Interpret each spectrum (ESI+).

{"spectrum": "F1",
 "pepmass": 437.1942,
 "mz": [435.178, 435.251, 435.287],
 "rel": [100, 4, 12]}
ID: Tentative composition C24H30NaO6+. Elutes at 285 s.

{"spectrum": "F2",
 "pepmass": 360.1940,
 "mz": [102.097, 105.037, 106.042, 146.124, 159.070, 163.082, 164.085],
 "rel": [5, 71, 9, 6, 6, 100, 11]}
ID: Tentative composition C16H30N3O4S+. A better scan would help confirm this. Much of the strong signal is not assigned to this ion. Elutes at 167 s.

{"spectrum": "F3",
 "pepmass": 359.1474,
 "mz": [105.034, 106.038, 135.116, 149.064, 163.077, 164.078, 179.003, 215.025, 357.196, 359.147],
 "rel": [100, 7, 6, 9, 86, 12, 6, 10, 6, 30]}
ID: Main product ions: 163.077 C10H11O2+, 105.034 C7H5O+. Tentative composition C18H24NaO6+. Elutes at 333 s.

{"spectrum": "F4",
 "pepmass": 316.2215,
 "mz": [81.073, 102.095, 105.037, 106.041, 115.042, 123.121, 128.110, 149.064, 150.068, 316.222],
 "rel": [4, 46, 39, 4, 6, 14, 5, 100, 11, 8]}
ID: Tentative composition C15H30N3O4+. This spectrum alone may not be enough to confirm it. Much of the strong signal is not assigned to this ion. Elutes at 141 s.

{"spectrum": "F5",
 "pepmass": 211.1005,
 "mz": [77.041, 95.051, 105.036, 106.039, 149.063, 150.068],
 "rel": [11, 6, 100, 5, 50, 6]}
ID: Tentative formulas, best first: C8H19O4S+ (score 0.30, explains 75%). Elutes at 102 s.

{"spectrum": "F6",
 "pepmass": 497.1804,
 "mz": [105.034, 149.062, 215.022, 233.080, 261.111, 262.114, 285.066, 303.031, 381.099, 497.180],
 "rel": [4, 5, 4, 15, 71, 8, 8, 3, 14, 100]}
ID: C25H30NaO9+; most likely C25H30O9 as [M+Na]+. No structure assigned. Likely class: Benzene and substituted derivatives. A better scan would help confirm this. Elutes at 333 s.

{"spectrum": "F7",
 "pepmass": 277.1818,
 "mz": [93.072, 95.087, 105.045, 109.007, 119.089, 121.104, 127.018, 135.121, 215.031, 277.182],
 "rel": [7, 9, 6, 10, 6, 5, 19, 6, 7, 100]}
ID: Tentative composition C17H25O3+. A better scan would help confirm this. Elutes at 314 s.

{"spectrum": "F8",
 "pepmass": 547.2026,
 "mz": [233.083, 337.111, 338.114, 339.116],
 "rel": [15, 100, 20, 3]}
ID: Tentative formulas, best first: C32H32KN2O4+ (score 0.09, explains 100%). Elutes at 88 s.

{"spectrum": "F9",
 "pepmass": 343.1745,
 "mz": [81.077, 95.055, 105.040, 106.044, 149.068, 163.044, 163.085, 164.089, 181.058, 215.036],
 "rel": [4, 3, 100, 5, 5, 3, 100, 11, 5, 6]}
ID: Tentative composition C21H24N2NaO+. Another ion of the same compound would help confirm this. Much of the strong signal is not assigned to this ion. Elutes at 239 s.

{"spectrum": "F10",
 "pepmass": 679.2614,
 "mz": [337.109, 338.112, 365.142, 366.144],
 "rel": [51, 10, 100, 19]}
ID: Tentative formulas, best first: C33H43O15+ (score 0.31, explains 100%). Elutes at 77 s.

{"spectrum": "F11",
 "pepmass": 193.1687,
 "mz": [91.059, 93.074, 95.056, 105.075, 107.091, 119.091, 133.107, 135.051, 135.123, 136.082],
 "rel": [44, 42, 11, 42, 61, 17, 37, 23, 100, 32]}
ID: Unassigned. Elutes at 265 s.

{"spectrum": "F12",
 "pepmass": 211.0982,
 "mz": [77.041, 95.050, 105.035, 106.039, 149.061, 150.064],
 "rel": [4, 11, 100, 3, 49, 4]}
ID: Likely 2-(2-Hydroxyethoxy)ethyl benzoate, O=C(OCCOCCO)c1ccccc1 (C11H14O4, [M+H]+). Likely class: Benzene and substituted derivatives. Elutes at 329 s.
Possible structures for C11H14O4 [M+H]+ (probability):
75% 2-(2-Hydroxyethoxy)ethyl benzoate, O=C(OCCOCCO)c1ccccc1
25% other

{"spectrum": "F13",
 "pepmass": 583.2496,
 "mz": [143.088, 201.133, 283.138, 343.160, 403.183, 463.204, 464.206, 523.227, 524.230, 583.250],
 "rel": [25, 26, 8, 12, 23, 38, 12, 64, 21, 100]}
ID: Neutral losses: C2H4O2 to 523.227, C6H12O6 to 403.183. Tentative composition C33H35N4O6+. A better scan would help confirm this. Elutes at 303 s.

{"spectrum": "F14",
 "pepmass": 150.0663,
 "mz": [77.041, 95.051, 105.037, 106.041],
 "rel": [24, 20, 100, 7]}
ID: Fragment formulas: 95.051 C6H7O+, 77.041 C6H5+. C7H8N3O+; most likely C7H7N3O as [M+H]+. No structure assigned. Much of the strong signal is not assigned to this ion. Elutes at 101 s.

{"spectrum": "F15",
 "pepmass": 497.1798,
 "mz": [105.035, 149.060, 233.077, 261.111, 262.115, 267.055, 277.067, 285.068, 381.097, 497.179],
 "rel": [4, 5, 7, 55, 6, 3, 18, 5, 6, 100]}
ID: C25H30NaO9+; most likely C25H30O9 as [M+Na]+. No structure assigned. Likely class: Benzene and substituted derivatives. A better scan would help confirm this. Elutes at 335 s.

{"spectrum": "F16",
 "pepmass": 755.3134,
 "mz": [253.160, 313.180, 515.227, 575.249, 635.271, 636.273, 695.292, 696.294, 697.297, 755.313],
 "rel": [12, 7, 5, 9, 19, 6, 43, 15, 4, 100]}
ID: Neutral losses: C2H4O2 to 695.292, C6H12O6 to 575.249. Tentative composition C34H52NaO17+. Elutes at 330 s.

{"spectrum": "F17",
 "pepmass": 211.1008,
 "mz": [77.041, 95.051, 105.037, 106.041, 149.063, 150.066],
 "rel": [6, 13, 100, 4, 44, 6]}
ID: Tentative formulas, best first: C8H19O4S+ (score 0.12, explains 74%). Elutes at 103 s.

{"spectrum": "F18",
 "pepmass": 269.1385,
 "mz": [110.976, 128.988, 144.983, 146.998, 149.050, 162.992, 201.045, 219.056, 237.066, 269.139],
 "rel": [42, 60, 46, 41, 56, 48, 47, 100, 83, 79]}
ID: Reads as calcium adduct ion (CaC8H25N2O5+). Elutes at 325 s.

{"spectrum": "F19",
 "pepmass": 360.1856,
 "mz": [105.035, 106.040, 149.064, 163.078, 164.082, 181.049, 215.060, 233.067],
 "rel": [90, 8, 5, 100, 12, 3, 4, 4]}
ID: Composition C20H26NO5+; not identified further. Elutes at 75 s.

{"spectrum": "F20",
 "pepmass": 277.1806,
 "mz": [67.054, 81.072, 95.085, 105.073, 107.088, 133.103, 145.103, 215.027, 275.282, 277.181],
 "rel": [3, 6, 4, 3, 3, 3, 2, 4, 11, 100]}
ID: Tentative composition C17H25O3+. A better scan would help confirm this. Elutes at 322 s.

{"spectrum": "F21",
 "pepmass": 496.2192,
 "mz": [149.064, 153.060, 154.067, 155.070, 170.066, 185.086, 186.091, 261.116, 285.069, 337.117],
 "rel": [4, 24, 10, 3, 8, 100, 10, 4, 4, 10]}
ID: Tentative formulas, best first: C21H38NO10S+ (score 0.12, explains 100%). Elutes at 144 s.

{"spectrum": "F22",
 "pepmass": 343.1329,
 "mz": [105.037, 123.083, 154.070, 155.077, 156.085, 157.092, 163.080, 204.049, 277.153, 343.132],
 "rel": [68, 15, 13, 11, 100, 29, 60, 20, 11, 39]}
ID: Tentative composition C13H24N2NaO5S+. This spectrum alone may not be enough to confirm it. Elutes at 295 s.

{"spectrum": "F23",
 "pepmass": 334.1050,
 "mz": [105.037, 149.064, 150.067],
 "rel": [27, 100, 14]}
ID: Tentative formulas, best first: C12H20N3O6S+ (score 0.12, explains 100%). Elutes at 125 s.

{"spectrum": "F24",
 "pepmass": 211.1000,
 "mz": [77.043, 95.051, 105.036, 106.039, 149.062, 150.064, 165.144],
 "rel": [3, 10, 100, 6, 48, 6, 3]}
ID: Tentative formulas, best first: C8H19O4S+ (score 0.66, explains 73%). The first would be C8H18O4S as [M+H]+. Assuming C8H19O4S+: fragments: 149.062 C6H13O2S+, 105.036 C4H9OS+. Elutes at 87 s.

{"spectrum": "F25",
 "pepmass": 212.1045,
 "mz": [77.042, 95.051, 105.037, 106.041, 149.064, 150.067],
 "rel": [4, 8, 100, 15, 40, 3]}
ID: Fragments with one fitting formula: 95.051 C6H7O+. Tentative formulas, best first: C6H18N3O3S+ (score 0.08, explains 88%). Elutes at 128 s.

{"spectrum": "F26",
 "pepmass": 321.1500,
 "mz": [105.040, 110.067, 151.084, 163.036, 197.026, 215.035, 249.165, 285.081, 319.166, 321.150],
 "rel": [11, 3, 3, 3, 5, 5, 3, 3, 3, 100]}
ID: Tentative composition C19H22NaO3+. Another ion of the same compound would help confirm this. Elutes at 244 s.

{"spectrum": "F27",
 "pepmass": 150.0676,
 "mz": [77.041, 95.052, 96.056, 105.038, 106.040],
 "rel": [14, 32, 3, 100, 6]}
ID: Tentative composition C7H8N3O+. A better scan would help confirm this. Much of the strong signal is not assigned to this ion. Elutes at 132 s.

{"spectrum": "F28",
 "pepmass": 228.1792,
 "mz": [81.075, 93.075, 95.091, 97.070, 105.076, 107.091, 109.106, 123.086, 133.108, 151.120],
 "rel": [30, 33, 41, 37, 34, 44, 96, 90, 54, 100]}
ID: No annotation. Elutes at 204 s.

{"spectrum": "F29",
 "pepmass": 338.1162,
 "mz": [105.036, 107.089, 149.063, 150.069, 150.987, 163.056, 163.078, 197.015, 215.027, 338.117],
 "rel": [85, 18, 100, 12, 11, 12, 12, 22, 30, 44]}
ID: Tentative formulas, best first: C15H20N3O4S+ (score 0.39, explains 82%). Elutes at 303 s.

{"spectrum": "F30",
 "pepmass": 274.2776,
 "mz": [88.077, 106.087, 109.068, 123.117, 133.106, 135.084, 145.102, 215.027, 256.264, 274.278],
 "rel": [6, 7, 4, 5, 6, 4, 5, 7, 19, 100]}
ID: Fragments: 256.264 C16H34NO+, 106.087 C4H12NO2+. Tentatively Lauryldiethanolamine, CCCCCCCCCCCCN(CCO)CCO or a related isomer (C16H35NO2, [M+H]+). Elutes at 322 s.
Possible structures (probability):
33% Lauryldiethanolamine, CCCCCCCCCCCCN(CCO)CCO as [M+H]+
5% Palmitic acid, CCCCCCCCCCCCCCCC(=O)O as [M+NH4]+
62% other

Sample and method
Organism: Homo sapiens
Instrument: maXis
Preparation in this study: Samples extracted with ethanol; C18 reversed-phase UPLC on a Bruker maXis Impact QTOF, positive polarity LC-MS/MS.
Method: C18 RP-UPLC maXis Impact positive mode
Material: oral cavity swab
Clinical group: healthy late preterm infant
